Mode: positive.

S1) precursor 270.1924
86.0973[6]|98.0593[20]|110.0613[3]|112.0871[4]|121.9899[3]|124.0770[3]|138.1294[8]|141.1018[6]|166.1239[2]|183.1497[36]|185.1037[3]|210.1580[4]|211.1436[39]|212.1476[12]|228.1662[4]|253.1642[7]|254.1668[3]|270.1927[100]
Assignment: Tentatively cyclo(L-Leu-Arg), CC(C)CC1NC(=O)C(CCCNC(=N)N)NC1=O or a related isomer (C12H23N5O2, [M+H]+). Class: Carboxylic acids and derivatives. Eluted at 46 s.
Peak formulas, by exact mass: 270.1927 C12H24N5O2+ precursor; 253.1642 C12H21N4O2+; 211.1436 C11H19N2O2+; 210.1580 C11H20N3O+; 185.1037 C7H13N4O2+; 183.1497 C10H19N2O+; 141.1018 C7H13N2O+; 112.0871 C5H10N3+; 98.0593 C5H8NO+; 86.0973 C5H12N+
Structure candidates for C12H23N5O2 [M+H]+, most likely first: cyclo(L-Leu-Arg), CC(C)CC1NC(=O)C(CCCNC(=N)N)NC1=O 0.44; CCC(C)C1NC(=O)C(CCCNC(=N)N)NC1=O (in silico) 0.07; not listed 0.49

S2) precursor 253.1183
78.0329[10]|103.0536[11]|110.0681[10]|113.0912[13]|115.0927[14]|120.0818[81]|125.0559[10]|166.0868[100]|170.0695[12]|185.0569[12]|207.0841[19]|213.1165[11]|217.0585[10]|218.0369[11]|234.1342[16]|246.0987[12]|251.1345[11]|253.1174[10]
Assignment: Tentatively Ser-phe, NC(CO)C(=O)NC(Cc1ccccc1)C(=O)O or a related isomer (C12H16N2O4, [M+H]+). Eluted at 46 s.

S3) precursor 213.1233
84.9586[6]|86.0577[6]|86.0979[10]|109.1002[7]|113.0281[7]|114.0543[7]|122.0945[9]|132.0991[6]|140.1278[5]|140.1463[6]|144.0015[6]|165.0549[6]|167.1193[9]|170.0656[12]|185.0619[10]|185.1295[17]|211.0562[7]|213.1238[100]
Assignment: Best ion formula, uncertain: C10H17N2O3+. Eluted at 47 s.

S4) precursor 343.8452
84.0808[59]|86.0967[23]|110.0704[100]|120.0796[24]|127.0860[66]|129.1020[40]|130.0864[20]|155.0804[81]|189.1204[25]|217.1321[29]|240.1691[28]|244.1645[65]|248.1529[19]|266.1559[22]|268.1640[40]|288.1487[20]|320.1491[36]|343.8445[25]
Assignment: Low-mass fragments fit 86.0967 C5H12N+, 84.0808 C5H10N+. Possible markers: 86.0967 (leucine or isoleucine immonium), 84.0808 (lysine or pipecolate immonium). Eluted at 48 s.

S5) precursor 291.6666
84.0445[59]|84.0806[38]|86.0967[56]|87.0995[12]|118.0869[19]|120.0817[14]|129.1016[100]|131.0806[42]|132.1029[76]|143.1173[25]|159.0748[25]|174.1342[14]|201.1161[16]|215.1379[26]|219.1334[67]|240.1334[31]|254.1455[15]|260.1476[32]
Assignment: Low-mass fragments fit 86.0967 C5H12N+, 84.0806 C5H10N+, 84.0445 C4H6NO+. Possible markers: 86.0967 (leucine or isoleucine immonium), 84.0806 (lysine or pipecolate immonium), 84.0445 (glutamate or glutamine fragment). Eluted at 48 s.

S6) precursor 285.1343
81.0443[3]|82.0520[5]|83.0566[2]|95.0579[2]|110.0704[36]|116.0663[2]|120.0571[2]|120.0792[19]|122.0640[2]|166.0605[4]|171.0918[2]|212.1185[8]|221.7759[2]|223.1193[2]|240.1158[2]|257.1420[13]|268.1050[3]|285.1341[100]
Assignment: Tentatively CYCLO(-HIS-PHE), O=C1NC(Cc2cnc[nH]2)C(=O)NC1Cc1ccccc1 or a related isomer (C15H16N4O2, [M+H]+). Class: Carboxylic acids and derivatives. Eluted at 49 s.
Peak formulas, by exact mass: 285.1341 C15H17N4O2+ precursor; 212.1185 C13H14N3+; 171.0918 C11H11N2+; 166.0605 C7H8N3O2+; 110.0704 C5H8N3+; 81.0443 C4H5N2+
Structure candidates, most likely first: CYCLO(-HIS-PHE), O=C1NC(Cc2cnc[nH]2)C(=O)NC1Cc1ccccc1 as [M+H]+ 0.68; Phe-his, NC(Cc1ccccc1)C(=O)NC(Cc1cnc[nH]1)C(=O)O as [M+H-H2O]+ 0.09; not listed 0.23

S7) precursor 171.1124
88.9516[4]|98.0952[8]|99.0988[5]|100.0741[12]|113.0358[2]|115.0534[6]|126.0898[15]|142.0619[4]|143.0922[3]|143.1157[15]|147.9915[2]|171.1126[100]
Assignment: The ion is C8H15N2O2+. A better scan would help confirm this. Eluted at 50 s.

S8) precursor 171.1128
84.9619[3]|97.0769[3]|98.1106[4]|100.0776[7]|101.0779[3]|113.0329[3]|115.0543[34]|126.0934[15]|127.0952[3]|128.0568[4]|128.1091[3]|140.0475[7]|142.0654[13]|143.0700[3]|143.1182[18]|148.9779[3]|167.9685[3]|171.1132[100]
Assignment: The ion is C8H15N2O2+. A better scan would help confirm this. Eluted at 50 s.

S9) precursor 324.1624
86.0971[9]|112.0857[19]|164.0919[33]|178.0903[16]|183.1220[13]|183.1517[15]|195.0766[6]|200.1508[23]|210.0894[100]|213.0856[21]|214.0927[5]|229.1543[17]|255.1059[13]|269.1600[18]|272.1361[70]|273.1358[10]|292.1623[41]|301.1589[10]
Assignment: Low-mass fragments fit 86.0971 C5H12N+. Eluted at 53 s.

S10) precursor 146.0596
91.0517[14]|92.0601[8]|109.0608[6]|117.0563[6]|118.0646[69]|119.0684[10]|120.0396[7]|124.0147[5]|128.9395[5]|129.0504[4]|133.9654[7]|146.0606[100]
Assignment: The ion is C9H8NO+. A better scan would help confirm this. Eluted at 53 s.
Peak formulas, by exact mass: 146.0606 C9H8NO+ precursor; 118.0646 C8H8N+

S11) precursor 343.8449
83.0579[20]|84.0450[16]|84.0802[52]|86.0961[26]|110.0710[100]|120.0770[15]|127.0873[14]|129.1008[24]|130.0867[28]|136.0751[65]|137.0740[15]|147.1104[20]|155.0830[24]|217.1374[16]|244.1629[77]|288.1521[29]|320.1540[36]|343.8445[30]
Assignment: Low-mass fragments fit 130.0867 C6H12NO2+, 127.0873 C6H11N2O+, 86.0961 C5H12N+, 84.0802 C5H10N+, 84.0450 C4H6NO+. Possible markers: 86.0961 (leucine or isoleucine immonium), 84.0802 (lysine or pipecolate immonium), 84.0450 (glutamate or glutamine fragment). Eluted at 53 s.

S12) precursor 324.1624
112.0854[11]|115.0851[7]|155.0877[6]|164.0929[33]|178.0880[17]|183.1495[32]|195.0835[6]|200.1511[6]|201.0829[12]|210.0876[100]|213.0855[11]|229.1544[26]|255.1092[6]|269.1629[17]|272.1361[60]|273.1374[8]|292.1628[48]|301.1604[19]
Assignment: Low-mass fragments fit 115.0851 C5H11N2O+. Eluted at 54 s.

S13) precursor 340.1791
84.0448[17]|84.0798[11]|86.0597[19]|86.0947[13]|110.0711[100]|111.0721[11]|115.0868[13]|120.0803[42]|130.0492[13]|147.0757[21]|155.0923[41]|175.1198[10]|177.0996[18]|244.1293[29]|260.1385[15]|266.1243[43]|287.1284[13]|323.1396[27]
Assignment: Tentatively Alogliptin, Cn1c(=O)cc(N2CCCC(N)C2)n(Cc2ccccc2C#N)c1=O or a related isomer (C18H21N5O2, [M+H]+). A better scan would help confirm this. Eluted at 54 s.
Peak formulas, by exact mass: 287.1284 C18H15N4+; 260.1385 C14H18N3O2+; 177.0996 C8H11N5+•; 175.1198 C6H15N4O2+; 155.0923 C6H11N4O+; 115.0868 C5H11N2O+; 110.0711 C5H8N3+; 86.0597 C4H8NO+; 84.0798 C5H10N+; 84.0448 C4H6NO+
Structure candidates for C18H21N5O2 [M+H]+, most likely first: Alogliptin, Cn1c(=O)cc(N2CCCC(N)C2)n(Cc2ccccc2C#N)c1=O 0.33; not listed 0.67

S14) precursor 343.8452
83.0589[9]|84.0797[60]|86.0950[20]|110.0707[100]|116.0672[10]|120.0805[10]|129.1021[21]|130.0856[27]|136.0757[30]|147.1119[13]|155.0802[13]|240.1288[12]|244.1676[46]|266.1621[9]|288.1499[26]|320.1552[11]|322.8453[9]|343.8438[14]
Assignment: Low-mass fragments fit 86.0950 C5H12N+, 84.0797 C5H10N+. Possible markers: 86.0950 (leucine or isoleucine immonium), 84.0797 (lysine or pipecolate immonium). Eluted at 54 s.

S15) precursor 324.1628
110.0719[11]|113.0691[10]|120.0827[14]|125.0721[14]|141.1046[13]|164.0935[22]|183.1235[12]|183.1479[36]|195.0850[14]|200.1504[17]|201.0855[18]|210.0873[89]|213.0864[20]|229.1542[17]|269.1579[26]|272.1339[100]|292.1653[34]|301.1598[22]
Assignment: Unassigned. Eluted at 55 s.

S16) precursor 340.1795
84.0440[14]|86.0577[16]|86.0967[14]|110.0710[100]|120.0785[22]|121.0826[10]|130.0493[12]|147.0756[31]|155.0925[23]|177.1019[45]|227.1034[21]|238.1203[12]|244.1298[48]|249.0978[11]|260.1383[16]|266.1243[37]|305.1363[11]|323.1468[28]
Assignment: Tentatively Alogliptin, Cn1c(=O)cc(N2CCCC(N)C2)n(Cc2ccccc2C#N)c1=O or a related isomer (C18H21N5O2, [M+H]+). A better scan would help confirm this. Eluted at 55 s.
Peak formulas, by exact mass: 260.1383 C14H18N3O2+; 244.1298 C13H16N4O+•; 227.1034 C13H13N3O+•; 177.1019 C10H13N2O+; 155.0925 C6H11N4O+; 110.0710 C5H8N3+; 86.0967 C5H12N+; 84.0440 C4H6NO+
Structure candidates for C18H21N5O2 [M+H]+, most likely first: Alogliptin, Cn1c(=O)cc(N2CCCC(N)C2)n(Cc2ccccc2C#N)c1=O 0.31; not listed 0.69

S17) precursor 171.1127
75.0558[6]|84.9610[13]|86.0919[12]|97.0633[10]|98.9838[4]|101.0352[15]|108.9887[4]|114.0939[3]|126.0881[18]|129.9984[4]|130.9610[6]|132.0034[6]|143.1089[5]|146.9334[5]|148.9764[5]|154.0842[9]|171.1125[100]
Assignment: The ion is C8H15N2O2+. Eluted at 55 s.

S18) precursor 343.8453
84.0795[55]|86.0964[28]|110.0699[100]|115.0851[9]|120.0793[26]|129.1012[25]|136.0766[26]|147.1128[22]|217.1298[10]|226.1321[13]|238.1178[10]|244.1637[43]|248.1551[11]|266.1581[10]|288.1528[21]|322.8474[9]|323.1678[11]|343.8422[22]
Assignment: Low-mass fragments fit 115.0851 C5H11N2O+, 86.0964 C5H12N+, 84.0795 C5H10N+. Possible markers: 86.0964 (leucine or isoleucine immonium), 84.0795 (lysine or pipecolate immonium). Eluted at 55 s.

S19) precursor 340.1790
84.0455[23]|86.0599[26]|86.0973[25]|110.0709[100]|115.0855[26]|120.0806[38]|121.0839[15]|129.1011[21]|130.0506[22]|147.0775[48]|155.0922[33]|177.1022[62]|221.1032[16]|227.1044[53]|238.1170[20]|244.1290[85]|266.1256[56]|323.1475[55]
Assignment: Tentatively Alogliptin, Cn1c(=O)cc(N2CCCC(N)C2)n(Cc2ccccc2C#N)c1=O or a related isomer (C18H21N5O2, [M+H]+). A better scan would help confirm this. Eluted at 56 s.
Peak formulas, by exact mass: 323.1475 C18H19N4O2+; 221.1032 C10H13N4O2+; 177.1022 C10H13N2O+; 155.0922 C6H11N4O+; 147.0775 C8H9N3+•; 129.1011 C6H13N2O+; 115.0855 C5H11N2O+; 110.0709 C5H8N3+; 86.0973 C5H12N+; 86.0599 C4H8NO+
Structure candidates for C18H21N5O2 [M+H]+, most likely first: Alogliptin, Cn1c(=O)cc(N2CCCC(N)C2)n(Cc2ccccc2C#N)c1=O 0.36; not listed 0.64

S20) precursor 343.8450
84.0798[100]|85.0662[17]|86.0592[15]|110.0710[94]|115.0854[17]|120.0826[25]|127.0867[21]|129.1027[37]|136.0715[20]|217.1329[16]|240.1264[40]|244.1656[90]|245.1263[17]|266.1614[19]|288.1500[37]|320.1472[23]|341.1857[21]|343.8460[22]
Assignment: Low-mass fragments fit 129.1027 C6H13N2O+, 115.0854 C5H11N2O+, 86.0592 C4H8NO+, 84.0798 C5H10N+. Possible markers: 84.0798 (lysine or pipecolate immonium). Eluted at 56 s.

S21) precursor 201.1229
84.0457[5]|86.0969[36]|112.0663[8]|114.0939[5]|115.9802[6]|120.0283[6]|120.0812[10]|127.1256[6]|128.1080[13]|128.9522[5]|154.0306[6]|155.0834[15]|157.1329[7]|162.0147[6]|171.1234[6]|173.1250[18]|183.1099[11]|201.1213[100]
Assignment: C9H17N2O3+; most likely C9H16N2O3 as [M+H]+. No structure assigned. Eluted at 57 s.

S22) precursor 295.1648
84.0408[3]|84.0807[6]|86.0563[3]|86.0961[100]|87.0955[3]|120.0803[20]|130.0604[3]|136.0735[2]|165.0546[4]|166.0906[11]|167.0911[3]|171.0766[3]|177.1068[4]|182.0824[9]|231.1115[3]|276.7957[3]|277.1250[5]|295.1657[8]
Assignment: Tentatively H-Leu-Tyr-OH, CC(C)CC(N)C(=O)NC(Cc1ccc(O)cc1)C(=O)O or a related isomer (C15H22N2O4, [M+H]+). Class: Carboxylic acids and derivatives. Eluted at 57 s.
Peak formulas, by exact mass: 295.1657 C15H23N2O4+ precursor; 165.0546 C9H9O3+; 86.0961 C5H12N+; 84.0807 C5H10N+
Structure candidates for C15H22N2O4 [M+H]+, most likely first: H-Leu-Tyr-OH, CC(C)CC(N)C(=O)NC(Cc1ccc(O)cc1)C(=O)O 0.53; Ile-Tyr, CCC(C)C(N)C(=O)NC(Cc1ccc(O)cc1)C(=O)O 0.11; not listed 0.36

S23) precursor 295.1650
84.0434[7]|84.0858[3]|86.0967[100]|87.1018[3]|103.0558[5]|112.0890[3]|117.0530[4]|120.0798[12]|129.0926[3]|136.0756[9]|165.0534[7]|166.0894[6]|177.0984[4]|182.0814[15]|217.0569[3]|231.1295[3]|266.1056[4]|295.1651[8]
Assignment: Tentatively H-Leu-Tyr-OH, CC(C)CC(N)C(=O)NC(Cc1ccc(O)cc1)C(=O)O or a related isomer (C15H22N2O4, [M+H]+). Class: Carboxylic acids and derivatives. Eluted at 57 s.
Peak formulas, by exact mass: 295.1651 C15H23N2O4+ precursor; 182.0814 C9H12NO3+; 165.0534 C9H9O3+; 136.0756 C8H10NO+; 86.0967 C5H12N+; 84.0434 C4H6NO+
Structure candidates for C15H22N2O4 [M+H]+, most likely first: H-Leu-Tyr-OH, CC(C)CC(N)C(=O)NC(Cc1ccc(O)cc1)C(=O)O 0.52; Ile-Tyr, CCC(C)C(N)C(=O)NC(Cc1ccc(O)cc1)C(=O)O 0.11; not listed 0.37

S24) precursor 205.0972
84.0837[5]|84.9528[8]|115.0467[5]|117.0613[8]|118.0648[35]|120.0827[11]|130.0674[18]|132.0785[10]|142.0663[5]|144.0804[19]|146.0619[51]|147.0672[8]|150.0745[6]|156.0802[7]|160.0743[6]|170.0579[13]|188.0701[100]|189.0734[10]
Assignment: C11H13N2O2+; most likely C11H12N2O2 as [M+H]+. No structure assigned. A better scan would help confirm this. Eluted at 58 s.
Peak formulas, by exact mass: 188.0701 C11H10NO2+; 160.0743 C10H10NO+; 144.0804 C10H10N+; 118.0648 C8H8N+
Structure candidates for C11H12N2O2 [M+H]+, most likely first: Tryptophan, NC(Cc1c[nH]c2ccccc12)C(=O)O 0.30; 2-(1H-indol-3-ylmethylamino)acetic acid, O=C(O)CNCc1c[nH]c2ccccc12 0.04; not listed 0.66

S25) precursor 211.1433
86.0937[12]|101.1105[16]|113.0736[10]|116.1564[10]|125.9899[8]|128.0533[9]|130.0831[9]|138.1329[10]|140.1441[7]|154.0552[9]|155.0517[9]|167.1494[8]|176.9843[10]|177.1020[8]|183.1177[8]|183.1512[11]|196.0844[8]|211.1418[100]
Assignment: The ion is C11H19N2O2+. A better scan would help confirm this. Eluted at 58 s.

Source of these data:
Organism listed for the study: Homo sapiens
MS platform: maXis
This injection: setting: aerobic; method: C18 reverse phase, positive ESI, maXis Impact HD; strain: Lactobacillus sp. 7 1 47FAA; medium: brain heart infusion broth; extract: SPE, 100% methanol elution; material: culture supernatant
Data set: HMP cultures full set
Repository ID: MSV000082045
